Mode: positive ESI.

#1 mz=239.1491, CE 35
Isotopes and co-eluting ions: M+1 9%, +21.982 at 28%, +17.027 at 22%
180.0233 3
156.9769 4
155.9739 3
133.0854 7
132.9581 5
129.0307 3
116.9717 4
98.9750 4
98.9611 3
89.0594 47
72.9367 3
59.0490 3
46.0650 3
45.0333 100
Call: [M+H]+ of C10H22O6; probably pentaethylene glycol, OCCOCCOCCOCCOCCO or a near isomer. Likely class: Organooxygen compounds. Eluted at 10.4 min.
Annotated peaks: 133.0854 = C6H13O3+ loss of C4H10O3 | 89.0594 = C4H9O2+ loss of C6H14O4 | 45.0333 = C2H5O+ loss of C8H18O5
Candidates for C10H22O6 [M+H]+, with the chance of each: 48% pentaethylene glycol, OCCOCCOCCOCCOCCO | 52% something else

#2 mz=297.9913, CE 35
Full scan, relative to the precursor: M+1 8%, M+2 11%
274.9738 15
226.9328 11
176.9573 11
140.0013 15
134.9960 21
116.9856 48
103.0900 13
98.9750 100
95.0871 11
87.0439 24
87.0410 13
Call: Reads as inorganic or metal-containing ion. Eluted at 10.4 min.

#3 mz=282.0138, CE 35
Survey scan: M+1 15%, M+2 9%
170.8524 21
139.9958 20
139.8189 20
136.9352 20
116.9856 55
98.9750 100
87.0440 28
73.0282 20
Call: Reads as inorganic or metal-containing ion. Eluted at 10.4 min.

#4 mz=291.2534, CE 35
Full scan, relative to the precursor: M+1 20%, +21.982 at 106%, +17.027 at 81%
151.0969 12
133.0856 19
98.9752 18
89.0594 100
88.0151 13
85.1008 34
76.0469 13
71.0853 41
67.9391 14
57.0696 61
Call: [M+H]+ of C16H34O4; probably 2-[2-(2-decoxyethoxy)ethoxy]ethanol, CCCCCCCCCCOCCOCCOCCO or a near isomer. Eluted at 10.4 min.
Annotated peaks: 151.0969 = C6H15O4+ loss of C10H20 | 85.1008 = C6H13+ | 71.0853 = C5H11+ | 57.0696 = C4H9+
Candidates for C16H34O4 [M+H]+, with the chance of each: 71% 2-[2-(2-decoxyethoxy)ethoxy]ethanol, CCCCCCCCCCOCCOCCOCCO | 29% something else

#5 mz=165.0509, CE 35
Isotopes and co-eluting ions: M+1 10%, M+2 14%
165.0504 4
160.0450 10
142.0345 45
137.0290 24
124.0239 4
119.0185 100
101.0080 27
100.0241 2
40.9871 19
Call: Probably not a sample metabolite as such: magnesium adduct ion, MgC6H9N2O2+. Eluted at 10.4 min.

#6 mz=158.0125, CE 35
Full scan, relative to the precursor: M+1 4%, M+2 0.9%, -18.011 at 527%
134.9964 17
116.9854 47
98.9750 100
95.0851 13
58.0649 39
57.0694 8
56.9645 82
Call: Reads as inorganic or metal-containing ion. Eluted at 10.4 min.

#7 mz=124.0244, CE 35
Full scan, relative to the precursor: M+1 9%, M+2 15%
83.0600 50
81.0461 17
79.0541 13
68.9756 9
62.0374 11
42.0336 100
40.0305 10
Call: No confident match or formula. Eluted at 10.4 min.

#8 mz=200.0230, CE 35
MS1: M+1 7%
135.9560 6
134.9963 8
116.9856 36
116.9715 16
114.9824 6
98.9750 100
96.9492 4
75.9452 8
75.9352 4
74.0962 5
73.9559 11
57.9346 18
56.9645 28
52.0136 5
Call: Reads as inorganic or metal-containing ion. Eluted at 10.4 min.

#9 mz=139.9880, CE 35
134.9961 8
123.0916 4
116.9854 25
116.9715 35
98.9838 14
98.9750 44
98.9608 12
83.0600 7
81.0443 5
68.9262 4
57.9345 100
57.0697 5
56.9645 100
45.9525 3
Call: Reads as inorganic or metal-containing ion. The spectrum may be mixed. Eluted at 10.4 min.

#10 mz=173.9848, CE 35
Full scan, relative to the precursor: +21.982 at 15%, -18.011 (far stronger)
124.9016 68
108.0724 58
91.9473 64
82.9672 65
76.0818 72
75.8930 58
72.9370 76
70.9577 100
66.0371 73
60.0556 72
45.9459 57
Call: Reads as inorganic or metal-containing ion. Eluted at 10.4 min.

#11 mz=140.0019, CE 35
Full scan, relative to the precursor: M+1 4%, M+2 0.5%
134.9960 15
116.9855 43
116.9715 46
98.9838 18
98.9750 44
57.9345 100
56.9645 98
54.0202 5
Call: Reads as inorganic or metal-containing ion. Eluted at 10.4 min.

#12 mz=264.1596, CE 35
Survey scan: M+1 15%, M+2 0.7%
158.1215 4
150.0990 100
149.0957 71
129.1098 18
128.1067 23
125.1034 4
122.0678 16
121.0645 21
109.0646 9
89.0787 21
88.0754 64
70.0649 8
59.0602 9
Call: Ion C15H22NO3+, likely [M+H]+ of C15H21NO3; structure open. Eluted at 10.4 min.
Annotated peaks: 149.0957 = C10H13O+ loss of C5H9NO2 | 128.1067 = C7H14NO+ loss of C8H8O2 | 121.0645 = C8H9O+ loss of C7H13NO2 | 109.0646 = C7H9O+ loss of C8H13NO2 | 88.0754 = C4H10NO+ loss of C11H12O2 | 70.0649 = C4H8N+ loss of C11H14O3
Candidates for C15H21NO3 [M+H]+, with the chance of each: 27% 1-(4-methoxyphenyl)-2-methyl-2-morpholin-4-ylpropan-1-one, COc1ccc(C(=O)C(C)(C)N2CCOCC2)cc1 | 5% 1-(3-methoxyphenyl)-2-methyl-2-morpholin-4-ylpropan-1-one, COc1cccc(C(=O)C(C)(C)N2CCOCC2)c1 | 4% 2-(4-methoxyphenyl)-2-methyl-1-morpholin-4-ylpropan-1-one, COc1ccc(C(C)(C)C(=O)N2CCOCC2)cc1 | 64% something else

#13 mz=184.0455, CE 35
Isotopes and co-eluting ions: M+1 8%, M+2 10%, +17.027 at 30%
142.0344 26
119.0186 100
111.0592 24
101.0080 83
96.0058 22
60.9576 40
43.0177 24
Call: Losses from the precursor: C2H2O to 142.0344. Eluted at 10.4 min.

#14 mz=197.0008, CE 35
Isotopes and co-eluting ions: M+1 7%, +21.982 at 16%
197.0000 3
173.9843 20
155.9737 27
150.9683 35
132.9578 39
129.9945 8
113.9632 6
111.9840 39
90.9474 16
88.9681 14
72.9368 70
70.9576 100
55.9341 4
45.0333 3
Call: Reads as inorganic or metal-containing ion. Eluted at 10.4 min.

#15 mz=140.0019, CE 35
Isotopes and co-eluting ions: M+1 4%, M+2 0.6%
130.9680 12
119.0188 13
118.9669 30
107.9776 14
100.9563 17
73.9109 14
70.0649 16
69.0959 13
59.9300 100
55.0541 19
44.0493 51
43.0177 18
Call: Reads as inorganic or metal-containing ion. Eluted at 10.4 min.

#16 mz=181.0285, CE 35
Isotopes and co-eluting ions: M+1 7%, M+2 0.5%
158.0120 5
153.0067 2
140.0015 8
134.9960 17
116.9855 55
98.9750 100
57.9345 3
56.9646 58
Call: Reads as inorganic or metal-containing ion. Eluted at 10.4 min.

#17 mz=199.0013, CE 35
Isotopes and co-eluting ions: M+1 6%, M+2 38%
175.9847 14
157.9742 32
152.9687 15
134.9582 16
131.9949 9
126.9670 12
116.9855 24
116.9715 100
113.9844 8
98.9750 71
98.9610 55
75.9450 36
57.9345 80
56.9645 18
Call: Reads as inorganic or metal-containing ion. Eluted at 10.4 min.

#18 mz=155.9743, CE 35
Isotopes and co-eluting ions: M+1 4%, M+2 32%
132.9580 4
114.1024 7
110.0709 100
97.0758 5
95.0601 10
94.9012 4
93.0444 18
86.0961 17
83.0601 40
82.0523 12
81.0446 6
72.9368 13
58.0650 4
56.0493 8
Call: Unassigned. Eluted at 10.4 min.

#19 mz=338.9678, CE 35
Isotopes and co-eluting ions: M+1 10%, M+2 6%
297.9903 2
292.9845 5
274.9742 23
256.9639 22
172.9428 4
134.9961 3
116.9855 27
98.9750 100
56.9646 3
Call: Reads as inorganic or metal-containing ion. Eluted at 10.4 min.

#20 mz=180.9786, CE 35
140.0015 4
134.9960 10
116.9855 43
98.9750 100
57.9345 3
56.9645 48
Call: Reads as inorganic or metal-containing ion. The spectrum may be mixed. Eluted at 10.4 min.

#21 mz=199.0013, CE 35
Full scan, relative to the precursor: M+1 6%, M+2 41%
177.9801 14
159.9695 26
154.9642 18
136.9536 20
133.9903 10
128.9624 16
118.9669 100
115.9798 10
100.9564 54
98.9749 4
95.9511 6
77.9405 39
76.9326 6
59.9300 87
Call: Reads as inorganic or metal-containing ion. Eluted at 10.4 min.

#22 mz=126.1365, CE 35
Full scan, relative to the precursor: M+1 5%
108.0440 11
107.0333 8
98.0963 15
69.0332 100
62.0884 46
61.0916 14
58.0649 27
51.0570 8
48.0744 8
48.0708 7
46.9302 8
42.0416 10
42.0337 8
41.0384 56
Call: No annotation. Eluted at 10.4 min.

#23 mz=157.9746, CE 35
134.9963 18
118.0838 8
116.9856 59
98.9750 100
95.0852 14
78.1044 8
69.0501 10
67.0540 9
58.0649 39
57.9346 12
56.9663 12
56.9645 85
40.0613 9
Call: Reads as inorganic or metal-containing ion. The spectrum may be mixed. Eluted at 10.4 min.

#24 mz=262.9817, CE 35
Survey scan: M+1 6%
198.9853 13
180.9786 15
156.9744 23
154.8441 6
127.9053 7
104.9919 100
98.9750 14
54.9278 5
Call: Reads as inorganic or metal-containing ion. A better scan would help confirm this. Eluted at 10.4 min.

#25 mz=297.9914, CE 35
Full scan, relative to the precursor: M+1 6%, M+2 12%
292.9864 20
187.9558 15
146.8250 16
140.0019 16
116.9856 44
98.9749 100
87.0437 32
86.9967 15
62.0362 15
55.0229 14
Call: Reads as inorganic or metal-containing ion. Eluted at 10.4 min.

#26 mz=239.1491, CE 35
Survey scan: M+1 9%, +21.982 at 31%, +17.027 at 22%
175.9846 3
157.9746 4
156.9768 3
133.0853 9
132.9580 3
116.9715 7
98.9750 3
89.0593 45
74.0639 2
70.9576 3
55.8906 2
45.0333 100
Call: [M+H]+ of C10H22O6; probably pentaethylene glycol, OCCOCCOCCOCCOCCO or a near isomer. Likely class: Organooxygen compounds. Eluted at 10.4 min.
Annotated peaks: 133.0853 = C6H13O3+ loss of C4H10O3 | 89.0593 = C4H9O2+ loss of C6H14O4 | 45.0333 = C2H5O+ loss of C8H18O5
Candidates for C10H22O6 [M+H]+, with the chance of each: 48% pentaethylene glycol, OCCOCCOCCOCCOCCO | 52% something else

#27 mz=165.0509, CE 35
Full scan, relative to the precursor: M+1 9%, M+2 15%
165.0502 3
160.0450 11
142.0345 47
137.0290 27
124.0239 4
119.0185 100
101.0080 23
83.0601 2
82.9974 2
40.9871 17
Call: Probably not a sample metabolite as such: magnesium adduct ion, MgC6H9N2O2+. Eluted at 10.4 min.

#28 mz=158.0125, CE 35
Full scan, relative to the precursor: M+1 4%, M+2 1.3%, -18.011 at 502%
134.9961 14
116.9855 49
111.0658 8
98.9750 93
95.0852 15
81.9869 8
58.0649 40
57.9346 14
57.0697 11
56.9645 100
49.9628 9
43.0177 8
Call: Reads as inorganic or metal-containing ion. Eluted at 10.4 min.

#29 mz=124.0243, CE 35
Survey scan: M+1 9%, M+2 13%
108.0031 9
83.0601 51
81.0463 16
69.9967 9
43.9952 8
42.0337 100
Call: Unknown. Eluted at 10.4 min.

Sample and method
Species: Homo sapiens
Acquired on: Thermo Orbitrap Fusion Lumos Tribrid
Clinical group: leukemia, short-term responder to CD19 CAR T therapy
Method: HILIC positive
Material: bone marrow serum
Time: day 28 after CAR T infusion
Treatment: CD19 CAR T cell therapy
Sample metadata: outcome: Short term responders
Dataset: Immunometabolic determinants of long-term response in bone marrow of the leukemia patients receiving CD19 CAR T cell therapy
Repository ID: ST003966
